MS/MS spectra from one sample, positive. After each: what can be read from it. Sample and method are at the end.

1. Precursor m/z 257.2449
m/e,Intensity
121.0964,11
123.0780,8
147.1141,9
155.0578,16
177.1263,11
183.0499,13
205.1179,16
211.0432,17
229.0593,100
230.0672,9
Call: No confident match or formula. RT 3.6 min.

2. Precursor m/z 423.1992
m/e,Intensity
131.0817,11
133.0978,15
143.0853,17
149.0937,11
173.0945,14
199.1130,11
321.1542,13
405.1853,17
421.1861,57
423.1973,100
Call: Best ion formula, uncertain: C20H32NaO8+. A better scan would help confirm this. RT 3.6 min.

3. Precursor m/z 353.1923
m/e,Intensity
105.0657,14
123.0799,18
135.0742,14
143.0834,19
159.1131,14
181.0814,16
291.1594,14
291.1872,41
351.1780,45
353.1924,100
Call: Best ion formula, uncertain: C17H30NaO6+. A better scan would help confirm this. RT 3.6 min.

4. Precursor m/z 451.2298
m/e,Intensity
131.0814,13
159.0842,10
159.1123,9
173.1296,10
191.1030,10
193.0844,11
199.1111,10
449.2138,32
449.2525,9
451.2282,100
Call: Best ion formula, uncertain: C22H36NaO8+. A better scan would help confirm this. RT 3.6 min.

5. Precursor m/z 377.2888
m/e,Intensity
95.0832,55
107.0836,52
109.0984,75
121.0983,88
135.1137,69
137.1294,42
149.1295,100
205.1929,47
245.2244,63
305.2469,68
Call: Best ion formula, uncertain: C20H41O6+. This ion alone may not settle the call. Much of the strong signal is not assigned to this ion. RT 3.6 min.

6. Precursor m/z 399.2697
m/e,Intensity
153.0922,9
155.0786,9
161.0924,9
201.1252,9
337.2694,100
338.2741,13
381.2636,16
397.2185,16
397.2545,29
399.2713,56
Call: Ion C20H40NaO6+, likely [M+Na]+ of C20H40O6; structure open. A better scan would help confirm this. RT 3.6 min.
Annotated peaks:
399.2713 = precursor
337.2694 = C19H38NaO3+ (CH2O3 lost)

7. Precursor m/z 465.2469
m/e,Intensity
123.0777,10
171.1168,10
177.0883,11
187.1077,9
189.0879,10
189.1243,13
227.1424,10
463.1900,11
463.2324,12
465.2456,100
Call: Best ion formula, uncertain: C23H38NaO8+. A better scan would help confirm this. RT 3.7 min.
Annotated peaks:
465.2456 = precursor
227.1424 = C16H19O+
189.1243 = C11H18NaO+
189.0879 = C10H14NaO2+
177.0883 = C9H14NaO2+
171.1168 = C13H15+
123.0777 = C6H12NaO+

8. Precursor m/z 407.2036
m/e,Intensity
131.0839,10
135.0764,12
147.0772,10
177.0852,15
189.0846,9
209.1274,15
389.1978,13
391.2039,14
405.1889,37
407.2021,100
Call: Not annotated. RT 3.7 min.

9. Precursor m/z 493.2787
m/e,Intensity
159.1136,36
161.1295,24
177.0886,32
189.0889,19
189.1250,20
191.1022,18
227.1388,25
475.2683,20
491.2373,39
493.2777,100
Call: Best ion formula, uncertain: C27H41O8+. A better scan would help confirm this. Much of the strong signal is not assigned to this ion. RT 3.7 min.

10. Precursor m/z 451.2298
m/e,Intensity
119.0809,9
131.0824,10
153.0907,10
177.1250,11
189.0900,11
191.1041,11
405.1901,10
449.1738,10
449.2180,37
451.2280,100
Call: Low-mass fragments fit 119.0809 C4H11N2O2+. RT 3.7 min.

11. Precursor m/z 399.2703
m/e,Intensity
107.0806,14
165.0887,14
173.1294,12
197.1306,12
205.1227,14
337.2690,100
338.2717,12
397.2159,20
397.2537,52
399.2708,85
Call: Best ion formula, uncertain: C20H40NaO6+. A better scan would help confirm this. RT 3.7 min.

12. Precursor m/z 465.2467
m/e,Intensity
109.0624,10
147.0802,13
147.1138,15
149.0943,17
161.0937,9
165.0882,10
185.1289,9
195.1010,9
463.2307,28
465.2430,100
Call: Best ion formula, uncertain: C23H38NaO8+. A better scan would help confirm this. RT 3.7 min.

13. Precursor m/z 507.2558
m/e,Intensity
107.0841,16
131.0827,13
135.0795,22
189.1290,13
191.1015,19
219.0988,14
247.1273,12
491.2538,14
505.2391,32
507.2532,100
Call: No annotation. RT 3.7 min.

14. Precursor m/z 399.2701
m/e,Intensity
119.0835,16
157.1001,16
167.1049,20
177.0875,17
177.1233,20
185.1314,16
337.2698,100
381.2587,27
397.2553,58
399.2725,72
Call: Ion C20H40NaO6+, likely [M+Na]+ of C20H40O6; structure open. A better scan would help confirm this. RT 3.7 min.
Annotated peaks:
399.2725 = precursor
337.2698 = C19H38NaO3+ (CH2O3 lost)
185.1314 = C14H17+
167.1049 = C8H16NaO2+
157.1001 = C12H13+

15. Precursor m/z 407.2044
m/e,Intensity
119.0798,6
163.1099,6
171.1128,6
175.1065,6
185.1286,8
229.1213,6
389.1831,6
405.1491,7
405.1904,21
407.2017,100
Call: Best ion formula, uncertain: C20H32NaO7+. A better scan would help confirm this. RT 3.7 min.

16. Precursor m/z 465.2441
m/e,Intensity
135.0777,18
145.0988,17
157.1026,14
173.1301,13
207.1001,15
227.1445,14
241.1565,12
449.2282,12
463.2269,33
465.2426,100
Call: Best ion formula, uncertain: C23H38NaO8+. A better scan would help confirm this. RT 3.8 min.

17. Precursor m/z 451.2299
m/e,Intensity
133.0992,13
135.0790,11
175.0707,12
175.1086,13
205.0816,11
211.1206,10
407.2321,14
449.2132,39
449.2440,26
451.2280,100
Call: Composition C22H36NaO8+; not identified further. A better scan would help confirm this. RT 3.8 min.

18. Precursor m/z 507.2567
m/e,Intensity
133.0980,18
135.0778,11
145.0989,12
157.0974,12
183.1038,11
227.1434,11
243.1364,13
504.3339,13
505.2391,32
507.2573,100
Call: Best ion formula, uncertain: C27H39O9+. A better scan would help confirm this. RT 3.8 min.

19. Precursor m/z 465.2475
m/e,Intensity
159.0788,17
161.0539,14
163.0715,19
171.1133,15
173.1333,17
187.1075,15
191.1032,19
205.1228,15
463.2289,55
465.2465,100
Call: Composition C25H37O8+; not identified further. A better scan would help confirm this. RT 3.9 min.

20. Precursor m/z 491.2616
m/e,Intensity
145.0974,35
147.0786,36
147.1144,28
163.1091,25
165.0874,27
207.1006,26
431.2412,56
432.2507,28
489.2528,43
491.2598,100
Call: Best ion formula, uncertain: C25H40NaO8+. RT 3.9 min.

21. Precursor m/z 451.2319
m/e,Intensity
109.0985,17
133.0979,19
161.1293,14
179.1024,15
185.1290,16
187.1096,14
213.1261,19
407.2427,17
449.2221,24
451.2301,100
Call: Best ion formula, uncertain: C24H35O8+. A better scan would help confirm this. RT 3.9 min.

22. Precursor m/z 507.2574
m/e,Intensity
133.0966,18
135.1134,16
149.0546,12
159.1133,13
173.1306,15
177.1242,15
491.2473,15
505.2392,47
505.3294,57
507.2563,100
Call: Best ion formula, uncertain: C27H39O9+. A better scan would help confirm this. Much of the strong signal is not assigned to this ion. RT 3.9 min.

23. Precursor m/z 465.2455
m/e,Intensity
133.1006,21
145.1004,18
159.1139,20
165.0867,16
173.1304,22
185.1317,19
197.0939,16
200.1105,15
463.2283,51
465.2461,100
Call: Best ion formula, uncertain: C23H38NaO8+. RT 3.9 min.

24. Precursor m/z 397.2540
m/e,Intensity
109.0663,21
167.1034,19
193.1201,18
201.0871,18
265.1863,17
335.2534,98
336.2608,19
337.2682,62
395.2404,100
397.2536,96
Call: Ranked ion formulas (unconfirmed): C17H37N2O8+ (score 0.22, explains 62%). RT 4.0 min.

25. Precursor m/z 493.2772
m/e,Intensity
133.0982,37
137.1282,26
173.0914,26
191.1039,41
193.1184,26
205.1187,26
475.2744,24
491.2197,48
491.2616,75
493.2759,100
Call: Best ion formula, uncertain: C25H42NaO8+. RT 4.0 min.

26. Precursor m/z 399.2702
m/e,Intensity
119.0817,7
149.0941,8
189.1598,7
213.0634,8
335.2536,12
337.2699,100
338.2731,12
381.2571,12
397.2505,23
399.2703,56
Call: Best ion formula, uncertain: C20H40NaO6+. A better scan would help confirm this. RT 4.0 min.
Annotated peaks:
399.2703 = precursor
337.2699 = C19H38NaO3+ (CH2O3 lost)
335.2536 = C19H36NaO3+ (CH2O2 + H2O lost)
149.0941 = C8H14NaO+

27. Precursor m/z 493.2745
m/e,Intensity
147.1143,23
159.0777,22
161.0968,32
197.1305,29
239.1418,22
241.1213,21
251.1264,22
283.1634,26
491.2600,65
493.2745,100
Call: Best ion formula, uncertain: C25H42NaO8+. A better scan would help confirm this. RT 4.1 min.
Annotated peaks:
493.2745 = precursor
241.1213 = C16H17O2+
239.1418 = C17H19O+
161.0968 = C11H13O+
159.0777 = C9H12NaO+

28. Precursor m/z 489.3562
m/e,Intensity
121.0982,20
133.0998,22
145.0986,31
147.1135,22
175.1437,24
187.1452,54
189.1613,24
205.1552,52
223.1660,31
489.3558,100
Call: Composition C30H49O5+; not identified further. A better scan would help confirm this. Much of the strong signal is not assigned to this ion. RT 4.2 min.

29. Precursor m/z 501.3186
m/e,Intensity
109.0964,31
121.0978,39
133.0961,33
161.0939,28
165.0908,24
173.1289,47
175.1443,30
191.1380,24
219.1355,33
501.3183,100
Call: Best ion formula, uncertain: C30H45O6+. A better scan would help confirm this. Much of the strong signal is not assigned to this ion. RT 4.3 min.

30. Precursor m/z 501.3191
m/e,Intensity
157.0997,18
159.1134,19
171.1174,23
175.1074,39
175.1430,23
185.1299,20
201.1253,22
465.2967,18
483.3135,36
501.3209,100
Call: Composition C30H45O6+; not identified further. A better scan would help confirm this. Much of the strong signal is not assigned to this ion. RT 4.5 min.

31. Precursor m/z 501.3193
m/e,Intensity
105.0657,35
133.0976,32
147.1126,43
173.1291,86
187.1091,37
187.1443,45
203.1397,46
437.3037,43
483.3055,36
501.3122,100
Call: Neutral losses: CH2O2 + H2O to 437.3037. Low-mass fragments fit 147.1126 C6H15N2O2+, 105.0657 C3H9N2O2+. RT 4.5 min.

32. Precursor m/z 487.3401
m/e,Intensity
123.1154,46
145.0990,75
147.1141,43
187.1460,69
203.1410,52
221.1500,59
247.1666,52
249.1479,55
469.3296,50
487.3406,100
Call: Composition C30H47O5+; not identified further. A better scan would help confirm this. Much of the strong signal is not assigned to this ion. RT 4.5 min.

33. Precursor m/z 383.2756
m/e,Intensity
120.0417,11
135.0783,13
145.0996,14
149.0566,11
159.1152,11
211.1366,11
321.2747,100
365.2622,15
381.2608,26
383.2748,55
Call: Best ion formula, uncertain: C20H40NaO5+. This ion alone may not settle the call. RT 4.6 min.
Annotated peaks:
383.2748 = precursor
321.2747 = C19H38NaO2+ (CH2O3 lost)
135.0783 = C7H12NaO+

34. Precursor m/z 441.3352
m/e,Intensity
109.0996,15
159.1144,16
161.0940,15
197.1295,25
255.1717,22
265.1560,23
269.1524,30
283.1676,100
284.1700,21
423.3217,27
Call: Best ion formula, uncertain: C29H45O3+. A better scan would help confirm this. RT 4.7 min.

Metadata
Organism: Atta texana
MS platform: maXis
Sample: method: C18 reversed phase LC, maXis Q-TOF, ESI positive; extract: dichloromethane-methanol (2:1); setting: fungus garden layer B; material: fungus garden
Project: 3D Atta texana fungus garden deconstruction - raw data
